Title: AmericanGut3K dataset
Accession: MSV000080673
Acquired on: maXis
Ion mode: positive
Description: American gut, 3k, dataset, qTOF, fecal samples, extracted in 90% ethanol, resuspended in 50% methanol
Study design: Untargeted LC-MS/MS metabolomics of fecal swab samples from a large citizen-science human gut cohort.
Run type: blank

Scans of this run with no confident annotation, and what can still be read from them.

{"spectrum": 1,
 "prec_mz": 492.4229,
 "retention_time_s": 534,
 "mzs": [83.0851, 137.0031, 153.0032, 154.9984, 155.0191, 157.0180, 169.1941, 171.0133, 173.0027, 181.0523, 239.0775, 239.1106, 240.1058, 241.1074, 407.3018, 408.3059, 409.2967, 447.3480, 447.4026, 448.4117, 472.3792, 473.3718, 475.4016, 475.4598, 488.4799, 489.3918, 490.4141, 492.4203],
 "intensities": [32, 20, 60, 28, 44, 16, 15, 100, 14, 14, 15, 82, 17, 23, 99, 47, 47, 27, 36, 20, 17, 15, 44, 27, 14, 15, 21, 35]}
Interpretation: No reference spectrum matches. No formula scored well. Precursor loses CH3NO to 447.4026. Small ions: 169.1941 C12H25+, 83.0851 C6H11+.

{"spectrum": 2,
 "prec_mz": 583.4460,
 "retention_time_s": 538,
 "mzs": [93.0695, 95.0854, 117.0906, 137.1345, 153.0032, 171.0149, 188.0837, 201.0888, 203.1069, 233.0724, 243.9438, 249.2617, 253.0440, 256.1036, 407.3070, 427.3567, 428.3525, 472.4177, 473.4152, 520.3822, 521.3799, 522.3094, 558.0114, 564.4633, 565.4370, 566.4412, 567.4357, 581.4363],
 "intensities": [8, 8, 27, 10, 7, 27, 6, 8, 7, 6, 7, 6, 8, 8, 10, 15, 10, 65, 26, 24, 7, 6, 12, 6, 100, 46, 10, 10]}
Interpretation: Best ion formula, uncertain: C36H59N2O4+.
Peaks: 93.0695 C7H9+; 95.0854 C7H11+; 117.0906 C6H13O2+; 203.1069 C13H15O2+; 407.3070 C27H39N2O+; 427.3567 C29H47O2+; 428.3525 C28H46NO2+; 473.4152 C35H53+; 565.4370 C36H57N2O3+ (H2O lost)

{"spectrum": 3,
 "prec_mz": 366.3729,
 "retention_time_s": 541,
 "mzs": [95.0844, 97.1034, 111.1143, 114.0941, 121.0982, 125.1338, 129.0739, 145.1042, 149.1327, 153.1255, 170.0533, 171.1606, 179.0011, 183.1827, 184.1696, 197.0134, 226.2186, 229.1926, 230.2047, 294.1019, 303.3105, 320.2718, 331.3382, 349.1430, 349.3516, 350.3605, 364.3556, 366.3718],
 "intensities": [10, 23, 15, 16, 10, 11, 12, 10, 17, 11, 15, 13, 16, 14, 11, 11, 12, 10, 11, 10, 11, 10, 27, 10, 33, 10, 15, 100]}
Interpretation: Best ion formula, uncertain: C24H48NO+.

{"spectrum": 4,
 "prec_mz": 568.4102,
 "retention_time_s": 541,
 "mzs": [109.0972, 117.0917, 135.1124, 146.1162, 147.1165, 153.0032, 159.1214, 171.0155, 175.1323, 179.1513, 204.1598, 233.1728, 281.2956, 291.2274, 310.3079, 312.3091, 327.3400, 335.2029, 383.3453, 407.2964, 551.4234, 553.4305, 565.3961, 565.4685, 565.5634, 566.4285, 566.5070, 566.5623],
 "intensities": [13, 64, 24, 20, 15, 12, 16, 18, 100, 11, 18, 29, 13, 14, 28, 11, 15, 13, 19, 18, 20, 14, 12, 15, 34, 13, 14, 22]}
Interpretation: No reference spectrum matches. No formula scored well. Small ions: 147.1165 C11H15+, 135.1124 C5H15N2O2+, 117.0917 C6H13O2+.

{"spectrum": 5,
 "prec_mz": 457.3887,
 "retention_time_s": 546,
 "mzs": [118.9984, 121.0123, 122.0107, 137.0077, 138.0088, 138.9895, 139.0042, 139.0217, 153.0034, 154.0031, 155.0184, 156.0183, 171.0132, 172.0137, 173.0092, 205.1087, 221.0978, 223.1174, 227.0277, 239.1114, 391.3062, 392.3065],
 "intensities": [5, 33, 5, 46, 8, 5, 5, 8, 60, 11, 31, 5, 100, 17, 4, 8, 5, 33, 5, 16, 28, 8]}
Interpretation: Best ion formula, uncertain: C27H53O5+. A better scan would help confirm this. Much of the strong signal is not assigned to this ion.

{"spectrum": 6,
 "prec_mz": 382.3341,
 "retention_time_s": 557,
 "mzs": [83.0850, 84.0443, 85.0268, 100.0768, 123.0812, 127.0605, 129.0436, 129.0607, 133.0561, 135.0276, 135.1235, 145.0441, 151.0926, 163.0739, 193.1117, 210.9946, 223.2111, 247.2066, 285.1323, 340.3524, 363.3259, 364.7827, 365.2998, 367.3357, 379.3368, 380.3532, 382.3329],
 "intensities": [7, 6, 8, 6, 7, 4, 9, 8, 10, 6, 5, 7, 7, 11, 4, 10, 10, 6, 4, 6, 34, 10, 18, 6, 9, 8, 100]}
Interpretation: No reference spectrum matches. No formula scored well. Small ions: 129.0436 C8H5N2+, 84.0443 C4H6NO+, 83.0850 C6H11+.

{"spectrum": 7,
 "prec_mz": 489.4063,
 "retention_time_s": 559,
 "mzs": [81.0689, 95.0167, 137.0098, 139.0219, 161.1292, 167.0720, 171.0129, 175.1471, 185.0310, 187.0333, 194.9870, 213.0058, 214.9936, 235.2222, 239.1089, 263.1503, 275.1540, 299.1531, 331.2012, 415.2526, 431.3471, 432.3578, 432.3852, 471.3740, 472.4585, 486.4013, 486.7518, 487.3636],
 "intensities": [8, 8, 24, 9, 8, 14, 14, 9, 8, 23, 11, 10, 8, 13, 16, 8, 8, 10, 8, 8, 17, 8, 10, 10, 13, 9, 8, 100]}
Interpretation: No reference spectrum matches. No formula scored well. Small ions: 81.0689 C6H9+.

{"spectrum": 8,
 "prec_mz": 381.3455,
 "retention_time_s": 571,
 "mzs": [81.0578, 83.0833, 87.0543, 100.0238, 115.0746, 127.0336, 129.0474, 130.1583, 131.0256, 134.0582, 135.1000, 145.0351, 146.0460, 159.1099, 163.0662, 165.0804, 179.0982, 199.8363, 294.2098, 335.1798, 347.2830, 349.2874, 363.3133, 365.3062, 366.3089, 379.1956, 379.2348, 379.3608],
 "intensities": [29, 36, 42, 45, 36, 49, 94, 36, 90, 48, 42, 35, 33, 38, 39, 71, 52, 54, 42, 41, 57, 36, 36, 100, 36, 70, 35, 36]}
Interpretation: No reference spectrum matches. No formula scored well. Small ions: 130.1583 C8H20N+, 87.0543 C3H7N2O+.

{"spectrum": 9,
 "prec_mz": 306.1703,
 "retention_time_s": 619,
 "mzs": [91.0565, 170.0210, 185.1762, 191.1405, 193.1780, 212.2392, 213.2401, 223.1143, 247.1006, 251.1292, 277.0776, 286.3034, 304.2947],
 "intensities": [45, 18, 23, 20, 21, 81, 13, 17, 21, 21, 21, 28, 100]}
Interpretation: Best ion formula, uncertain: C17H24NO4+. The call may need more than this one scan.

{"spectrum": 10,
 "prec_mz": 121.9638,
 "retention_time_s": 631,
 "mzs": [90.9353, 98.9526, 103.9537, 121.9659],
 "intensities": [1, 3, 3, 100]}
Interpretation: Reads as inorganic or metal-containing ion. A better scan would help confirm this.
